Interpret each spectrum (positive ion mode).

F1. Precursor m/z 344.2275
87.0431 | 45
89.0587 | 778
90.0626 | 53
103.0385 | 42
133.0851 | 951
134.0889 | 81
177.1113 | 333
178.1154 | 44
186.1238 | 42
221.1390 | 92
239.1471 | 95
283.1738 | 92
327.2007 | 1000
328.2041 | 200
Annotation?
Tentatively heptaethylene glycol, OCCOCCOCCOCCOCCOCCOCCO (C14H30O8, [M+NH4]+). Class: Organooxygen compounds. Elutes at 145 s.
Chance of each structure for C14H30O8 [M+NH4]+: heptaethylene glycol, OCCOCCOCCOCCOCCOCCOCCO (0.55); something else (0.45)
Fragment ions: 87.0431 = C4H7O2+; 89.0587 = C4H9O2+; 103.0385 = C4H7O3+; 133.0851 = C6H13O3+; 177.1113 = C8H17O4+; 239.1471 = C10H23O6+; 283.1738 = C12H27O7+ (C2H7NO lost); 327.2007 = C14H31O8+ (NH3 lost)

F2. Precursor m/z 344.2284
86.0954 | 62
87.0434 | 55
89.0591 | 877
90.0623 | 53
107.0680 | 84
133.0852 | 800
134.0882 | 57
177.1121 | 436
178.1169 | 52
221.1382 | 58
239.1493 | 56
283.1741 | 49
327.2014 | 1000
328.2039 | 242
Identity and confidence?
Tentatively heptaethylene glycol, OCCOCCOCCOCCOCCOCCOCCO (C14H30O8, [M+NH4]+). Class: Organooxygen compounds. Elutes at 146 s.
Chance of each structure for C14H30O8 [M+NH4]+: heptaethylene glycol, OCCOCCOCCOCCOCCOCCOCCO (0.55); something else (0.45)
Fragment ions: 87.0434 = C4H7O2+; 89.0591 = C4H9O2+; 133.0852 = C6H13O3+; 177.1121 = C8H17O4+; 283.1741 = C12H27O7+ (C2H7NO lost); 327.2014 = C14H31O8+ (NH3 lost)

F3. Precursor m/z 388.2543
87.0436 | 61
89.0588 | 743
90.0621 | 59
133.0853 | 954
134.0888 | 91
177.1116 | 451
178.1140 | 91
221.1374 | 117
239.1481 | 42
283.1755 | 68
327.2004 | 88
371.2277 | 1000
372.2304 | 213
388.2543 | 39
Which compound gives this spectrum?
Ion formula C16H38NO9+; adduct and structure open. Class: Organooxygen compounds. Elutes at 147 s.
Fragment ions: 87.0436 = C4H7O2+; 89.0588 = C4H9O2+; 133.0853 = C6H13O3+; 177.1116 = C8H17O4+; 239.1481 = C10H23O6+; 327.2004 = C14H31O8+ (C2H7NO lost); 388.2543 = precursor

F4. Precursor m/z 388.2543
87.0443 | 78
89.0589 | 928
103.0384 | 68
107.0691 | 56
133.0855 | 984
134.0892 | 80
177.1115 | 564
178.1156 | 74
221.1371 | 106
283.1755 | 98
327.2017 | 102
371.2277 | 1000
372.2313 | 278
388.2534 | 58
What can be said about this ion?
Ion formula C16H38NO9+; adduct and structure open. Class: Organooxygen compounds. Elutes at 150 s.
Fragment ions: 87.0443 = C4H7O2+; 89.0589 = C4H9O2+; 103.0384 = C4H7O3+; 107.0691 = C4H11O3+; 133.0855 = C6H13O3+; 177.1115 = C8H17O4+; 388.2534 = precursor

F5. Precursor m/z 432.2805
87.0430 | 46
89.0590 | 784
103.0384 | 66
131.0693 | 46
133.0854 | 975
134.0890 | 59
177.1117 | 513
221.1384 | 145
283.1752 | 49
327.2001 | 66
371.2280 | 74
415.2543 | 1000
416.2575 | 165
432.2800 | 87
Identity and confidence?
Ion formula C18H42NO10+; adduct and structure open. Class: Organooxygen compounds. Elutes at 152 s.
Fragment ions: 87.0430 = C4H7O2+; 89.0590 = C4H9O2+; 103.0384 = C4H7O3+; 131.0693 = C6H11O3+; 133.0854 = C6H13O3+; 177.1117 = C8H17O4+; 283.1752 = C12H27O7+; 327.2001 = C14H31O8+; 432.2800 = precursor

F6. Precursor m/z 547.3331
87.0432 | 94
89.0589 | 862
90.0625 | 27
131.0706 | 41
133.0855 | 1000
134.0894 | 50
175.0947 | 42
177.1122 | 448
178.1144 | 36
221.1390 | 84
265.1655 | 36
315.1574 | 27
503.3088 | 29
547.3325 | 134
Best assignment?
[M+H]+ of C24H50O13, probably dodecaethylene glycol, OCCOCCOCCOCCOCCOCCOCCOCCOCCOCCOCCOCCO. Class: Organooxygen compounds. Elutes at 153 s.
Chance of each structure for C24H50O13 [M+H]+: dodecaethylene glycol, OCCOCCOCCOCCOCCOCCOCCOCCOCCOCCOCCOCCO (0.71); something else (0.29)
Fragment ions: 87.0432 = C4H7O2+; 89.0589 = C4H9O2+ from *CCOCCO; 131.0706 = C6H11O3+; 133.0855 = C6H13O3+ from *CCOCCOCCO; 175.0947 = C8H15O4+; 177.1122 = C8H17O4+ from *CCOCCOCCOCCO; 547.3325 = precursor

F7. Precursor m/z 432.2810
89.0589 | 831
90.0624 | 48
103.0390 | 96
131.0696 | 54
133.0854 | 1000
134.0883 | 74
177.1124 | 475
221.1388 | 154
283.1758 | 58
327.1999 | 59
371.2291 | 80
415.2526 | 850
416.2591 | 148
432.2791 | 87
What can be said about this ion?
[M+NH4]+ of C18H38O10, probably Nonaethylene glycol, OCCOCCOCCOCCOCCOCCOCCOCCOCCO. Class: Organooxygen compounds. Elutes at 153 s.
Chance of each structure for C18H38O10 [M+NH4]+: Nonaethylene glycol, OCCOCCOCCOCCOCCOCCOCCOCCOCCO (0.85); something else (0.15)
Fragment ions: 89.0589 = C4H9O2+ from *CCOCCO; 103.0390 = C4H7O3+; 131.0696 = C6H11O3+; 133.0854 = C6H13O3+ from *CCOCCOCCO; 327.1999 = C14H31O8+ from *OCCOCCOCCOCCOCCOCCOCCO; 415.2526 = C18H39O10+ (NH3 lost); 432.2791 = precursor

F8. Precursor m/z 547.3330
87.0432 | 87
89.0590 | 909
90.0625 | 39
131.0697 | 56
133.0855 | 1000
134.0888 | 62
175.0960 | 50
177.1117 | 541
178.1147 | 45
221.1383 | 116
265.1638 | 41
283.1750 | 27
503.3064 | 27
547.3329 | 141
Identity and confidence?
[M+H]+ of C24H50O13, probably dodecaethylene glycol, OCCOCCOCCOCCOCCOCCOCCOCCOCCOCCOCCOCCO. Class: Organooxygen compounds. Elutes at 158 s.
Chance of each structure for C24H50O13 [M+H]+: dodecaethylene glycol, OCCOCCOCCOCCOCCOCCOCCOCCOCCOCCOCCOCCO (0.71); something else (0.29)
Fragment ions: 87.0432 = C4H7O2+; 89.0590 = C4H9O2+ from *CCOCCO; 131.0697 = C6H11O3+; 133.0855 = C6H13O3+ from *CCOCCOCCO; 175.0960 = C8H15O4+; 177.1117 = C8H17O4+ from *CCOCCOCCOCCO; 221.1383 = C10H21O5+ from *CCOCCOCCOCCOCCO; 265.1638 = C12H25O6+ from *CCOCCOCCOCCOCCOCCO; 547.3329 = precursor

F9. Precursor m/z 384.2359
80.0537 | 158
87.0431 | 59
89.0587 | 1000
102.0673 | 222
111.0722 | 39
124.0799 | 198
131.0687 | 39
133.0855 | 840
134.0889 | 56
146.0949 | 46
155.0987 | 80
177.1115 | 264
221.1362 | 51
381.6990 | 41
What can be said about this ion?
Best ion formula, uncertain: C20H34NO6+. A better scan would help confirm this. Elutes at 165 s.
Fragment ions: 87.0431 = C4H7O2+; 89.0587 = C4H9O2+; 133.0855 = C6H13O3+; 146.0949 = C10H12N+; 177.1115 = C8H17O4+

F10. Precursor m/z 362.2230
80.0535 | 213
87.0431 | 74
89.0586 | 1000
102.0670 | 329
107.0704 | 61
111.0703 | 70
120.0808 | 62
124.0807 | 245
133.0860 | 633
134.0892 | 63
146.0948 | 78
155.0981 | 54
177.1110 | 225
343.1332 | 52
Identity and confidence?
By mass alone: 133.0860 C6H13O3+, 120.0808 C8H10N+, 107.0704 C4H11O3+, 89.0586 C4H9O2+, 87.0431 C4H7O2+. No formula scored well. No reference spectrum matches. Elutes at 165 s.

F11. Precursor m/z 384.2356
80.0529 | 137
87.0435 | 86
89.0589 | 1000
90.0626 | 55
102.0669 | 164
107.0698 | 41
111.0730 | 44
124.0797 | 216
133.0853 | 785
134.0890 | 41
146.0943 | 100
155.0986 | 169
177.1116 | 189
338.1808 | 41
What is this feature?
Best ion formula, uncertain: C20H34NO6+. A better scan would help confirm this. Elutes at 166 s.
Fragment ions: 87.0435 = C4H7O2+; 89.0589 = C4H9O2+; 107.0698 = C4H11O3+; 133.0853 = C6H13O3+; 177.1116 = C8H17O4+

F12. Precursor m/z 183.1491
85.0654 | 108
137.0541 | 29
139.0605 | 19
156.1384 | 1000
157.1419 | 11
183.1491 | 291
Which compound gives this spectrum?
Likely formula C10H18N2O ([M+H]+, ion C10H19N2O+). A better scan would help confirm this. Elutes at 170 s.
Fragment ions: 156.1384 = C9H18NO+ (HCN lost); 183.1491 = precursor

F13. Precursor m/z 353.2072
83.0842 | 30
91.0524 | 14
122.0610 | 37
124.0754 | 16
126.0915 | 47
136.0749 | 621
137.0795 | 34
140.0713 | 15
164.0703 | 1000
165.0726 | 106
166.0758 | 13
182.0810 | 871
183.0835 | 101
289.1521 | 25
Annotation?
Best ion formula, uncertain: C18H29N2O5+. Elutes at 173 s.
Fragment ions: 126.0915 = C7H12NO+; 136.0749 = C8H10NO+; 164.0703 = C9H10NO2+; 182.0810 = C9H12NO3+

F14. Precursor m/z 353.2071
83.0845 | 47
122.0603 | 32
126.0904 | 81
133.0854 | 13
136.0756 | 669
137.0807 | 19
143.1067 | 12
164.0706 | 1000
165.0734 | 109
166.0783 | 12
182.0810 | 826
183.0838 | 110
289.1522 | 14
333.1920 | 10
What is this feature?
Best ion formula, uncertain: C18H29N2O5+. Elutes at 174 s.
Fragment ions: 83.0845 = C6H11+; 126.0904 = C7H12NO+; 136.0756 = C8H10NO+; 164.0706 = C9H10NO2+; 182.0810 = C9H12NO3+

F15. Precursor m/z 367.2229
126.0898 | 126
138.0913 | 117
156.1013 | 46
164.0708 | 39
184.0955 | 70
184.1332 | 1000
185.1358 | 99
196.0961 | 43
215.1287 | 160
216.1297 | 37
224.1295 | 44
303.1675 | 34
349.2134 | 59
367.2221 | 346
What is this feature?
Candidate ion formulas, none certain: C19H31N2O5+ 0.85. If right, neutral C19H30N2O5, [M+H]+. If C19H31N2O5+: assigned ions: 196.0961 C10H14NO3+, 184.1332 C10H18NO2+, 184.0955 C9H14NO3+, 156.1013 C8H14NO2+, 138.0913 C8H12NO+, 126.0898 C7H12NO+. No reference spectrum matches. Elutes at 174 s.

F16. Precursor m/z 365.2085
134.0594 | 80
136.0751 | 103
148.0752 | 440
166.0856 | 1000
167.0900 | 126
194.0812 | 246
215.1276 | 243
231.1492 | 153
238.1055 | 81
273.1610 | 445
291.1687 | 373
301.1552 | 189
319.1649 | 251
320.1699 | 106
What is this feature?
Best ion formula, uncertain: C19H29N2O5+. Elutes at 176 s.
Fragment ions: 134.0594 = C8H8NO+; 136.0751 = C8H10NO+; 148.0752 = C9H10NO+; 166.0856 = C9H12NO2+; 194.0812 = C10H12NO3+; 215.1276 = C11H19O4+; 238.1055 = C12H16NO4+; 291.1687 = C16H23N2O3+ (C3H6O2 lost); 319.1649 = C17H23N2O4+ (C2H6O lost)

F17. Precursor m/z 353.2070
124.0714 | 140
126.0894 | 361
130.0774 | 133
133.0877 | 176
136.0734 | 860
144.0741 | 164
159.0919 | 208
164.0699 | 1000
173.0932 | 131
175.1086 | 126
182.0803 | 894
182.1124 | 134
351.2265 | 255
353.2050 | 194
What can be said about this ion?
Best ion formula, uncertain: C18H29N2O5+. Elutes at 176 s.
Fragment ions: 130.0774 = C10H10+•; 159.0919 = C10H11N2+; 164.0699 = C9H10NO2+; 182.0803 = C9H12NO3+; 353.2050 = precursor

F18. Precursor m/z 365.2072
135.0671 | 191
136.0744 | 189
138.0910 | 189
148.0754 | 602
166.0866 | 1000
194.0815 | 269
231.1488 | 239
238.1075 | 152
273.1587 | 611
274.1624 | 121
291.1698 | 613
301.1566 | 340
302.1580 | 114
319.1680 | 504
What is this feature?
Best ion formula, uncertain: C19H29N2O5+. Elutes at 177 s.
Fragment ions: 135.0671 = C8H9NO+•; 136.0744 = C8H10NO+; 138.0910 = C8H12NO+; 148.0754 = C9H10NO+; 231.1488 = C14H19N2O+; 273.1587 = C16H21N2O2+ (C3H8O3 lost); 291.1698 = C16H23N2O3+ (C3H6O2 lost)

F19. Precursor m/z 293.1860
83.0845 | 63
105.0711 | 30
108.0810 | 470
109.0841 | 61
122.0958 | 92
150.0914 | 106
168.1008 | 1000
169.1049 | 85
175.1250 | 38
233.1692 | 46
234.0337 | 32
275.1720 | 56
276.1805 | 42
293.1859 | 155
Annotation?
Likely formula C16H24N2O3 ([M+H]+, ion C16H25N2O3+). A better scan would help confirm this. Elutes at 180 s.
Fragment ions: 83.0845 = C6H11+; 108.0810 = C7H10N+; 122.0958 = C8H12N+; 150.0914 = C9H12NO+; 168.1008 = C9H14NO2+; 293.1859 = precursor

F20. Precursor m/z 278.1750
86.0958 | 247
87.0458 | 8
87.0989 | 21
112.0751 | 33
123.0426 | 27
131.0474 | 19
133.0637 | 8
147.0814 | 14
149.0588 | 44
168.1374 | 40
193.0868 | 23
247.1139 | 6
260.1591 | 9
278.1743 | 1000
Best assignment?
[M+H]+ of C16H23NO3, probably O=C(CCCCc1ccc(O)c(O)c1)N1CCCCC1. Class: Piperidines. Elutes at 183 s.
Chance of each structure for C16H23NO3 [M+H]+: O=C(CCCCc1ccc(O)c(O)c1)N1CCCCC1 (0.74); something else (0.26)
Fragment ions: 86.0958 = C5H12N+ from *N1CCCCC1; 112.0751 = C6H10NO+ from *C(=O)N1CCCCC1; 123.0426 = C7H7O2+ from *Cc1ccc(O)c(O)c1; 149.0588 = C9H9O2+; 168.1374 = C10H18NO+ from *CCCCC(=O)N1CCCCC1; 278.1743 = precursor

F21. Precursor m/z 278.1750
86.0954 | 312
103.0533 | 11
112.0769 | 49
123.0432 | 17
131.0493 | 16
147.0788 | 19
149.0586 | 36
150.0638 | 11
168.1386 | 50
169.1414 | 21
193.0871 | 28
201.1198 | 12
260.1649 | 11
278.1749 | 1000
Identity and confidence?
[M+H]+ of C16H23NO3, probably O=C(CCCCc1ccc(O)c(O)c1)N1CCCCC1. Class: Piperidines. A better scan would help confirm this. Elutes at 185 s.
Chance of each structure for C16H23NO3 [M+H]+: O=C(CCCCc1ccc(O)c(O)c1)N1CCCCC1 (0.71); something else (0.29)
Fragment ions: 86.0954 = C5H12N+ from *N1CCCCC1; 123.0432 = C7H7O2+ from *Cc1ccc(O)c(O)c1; 131.0493 = C9H7O+; 149.0586 = C9H9O2+; 278.1749 = precursor

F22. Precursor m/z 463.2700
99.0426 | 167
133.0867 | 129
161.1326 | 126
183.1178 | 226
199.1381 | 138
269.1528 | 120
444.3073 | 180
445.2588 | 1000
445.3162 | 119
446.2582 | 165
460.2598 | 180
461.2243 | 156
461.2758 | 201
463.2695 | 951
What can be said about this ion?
Best ion formula, uncertain: C26H39O7+. A better scan would help confirm this. Elutes at 186 s.

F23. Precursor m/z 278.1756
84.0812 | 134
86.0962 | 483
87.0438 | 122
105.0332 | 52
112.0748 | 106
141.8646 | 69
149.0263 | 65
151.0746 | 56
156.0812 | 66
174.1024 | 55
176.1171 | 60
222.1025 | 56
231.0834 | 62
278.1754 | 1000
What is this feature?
Best ion formula, uncertain: C16H24NO3+. Elutes at 186 s.
Fragment ions: 84.0812 = C5H10N+; 86.0962 = C5H12N+; 87.0438 = C4H7O2+; 105.0332 = C7H5O+; 112.0748 = C6H10NO+; 151.0746 = C9H11O2+; 174.1024 = C12H14O+•; 278.1754 = precursor

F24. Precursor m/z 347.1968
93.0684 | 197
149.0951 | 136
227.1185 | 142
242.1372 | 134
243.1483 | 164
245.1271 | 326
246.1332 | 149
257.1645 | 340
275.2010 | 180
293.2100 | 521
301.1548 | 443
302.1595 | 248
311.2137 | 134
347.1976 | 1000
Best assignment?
Losses from the precursor: C2H6O to 301.1548. No formula scored well. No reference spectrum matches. Elutes at 187 s.

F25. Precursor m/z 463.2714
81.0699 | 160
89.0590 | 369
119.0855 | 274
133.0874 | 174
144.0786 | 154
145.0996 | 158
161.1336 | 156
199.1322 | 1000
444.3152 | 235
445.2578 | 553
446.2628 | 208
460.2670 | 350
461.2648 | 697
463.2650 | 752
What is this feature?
Losses from the precursor: H2O to 445.2578. By mass alone: 119.0855 C9H11+, 89.0590 C4H9O2+, 81.0699 C6H9+. No formula scored well. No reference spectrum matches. Elutes at 188 s.

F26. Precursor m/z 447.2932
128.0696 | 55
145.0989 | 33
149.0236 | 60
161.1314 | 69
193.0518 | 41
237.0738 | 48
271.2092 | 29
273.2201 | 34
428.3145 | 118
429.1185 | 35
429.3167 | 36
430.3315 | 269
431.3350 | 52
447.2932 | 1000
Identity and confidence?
Best ion formula, uncertain: C21H44NaO8+. This ion alone may not settle the call. Elutes at 190 s.

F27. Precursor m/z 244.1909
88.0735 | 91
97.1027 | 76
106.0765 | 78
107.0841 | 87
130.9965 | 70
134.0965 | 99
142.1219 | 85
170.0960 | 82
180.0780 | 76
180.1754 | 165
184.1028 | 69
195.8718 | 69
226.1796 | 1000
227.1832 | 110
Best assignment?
Tentatively N-Undecanoylglycine, CCCCCCCCCCC(=O)NCC(=O)O or a related isomer (C13H25NO3, [M+H]+). Elutes at 191 s.
Chance of each structure for C13H25NO3 [M+H]+: N-Undecanoylglycine, CCCCCCCCCCC(=O)NCC(=O)O (0.52); something else (0.48)
Fragment ions: 107.0841 = C8H11+; 134.0965 = C9H12N+; 142.1219 = C8H16NO+; 226.1796 = C13H24NO2+ (H2O lost)

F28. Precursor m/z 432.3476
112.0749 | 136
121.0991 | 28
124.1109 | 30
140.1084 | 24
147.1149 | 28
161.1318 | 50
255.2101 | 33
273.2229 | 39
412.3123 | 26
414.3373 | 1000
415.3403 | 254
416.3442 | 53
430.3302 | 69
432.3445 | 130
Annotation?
Ion formula C27H46NO3+; adduct and structure open. A better scan would help confirm this. Elutes at 194 s.

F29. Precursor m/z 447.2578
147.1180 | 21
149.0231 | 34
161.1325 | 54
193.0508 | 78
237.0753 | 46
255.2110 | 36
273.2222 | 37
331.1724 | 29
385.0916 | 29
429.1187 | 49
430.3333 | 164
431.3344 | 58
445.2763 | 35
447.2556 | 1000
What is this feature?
By mass alone: 161.1325 C12H17+. No formula scored well. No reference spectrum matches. Elutes at 194 s.

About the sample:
Organism: Homo sapiens
Mass spectrometer: maXis
Study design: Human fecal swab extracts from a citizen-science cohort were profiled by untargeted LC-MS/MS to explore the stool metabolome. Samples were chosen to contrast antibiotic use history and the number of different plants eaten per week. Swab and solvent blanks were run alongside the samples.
Extract: 90% ethanol
Material: feces (swab extract)
Project: AMG 500 09202016
Keywords: Fecal, American Gut, Vegetarian, Carnivore
Repository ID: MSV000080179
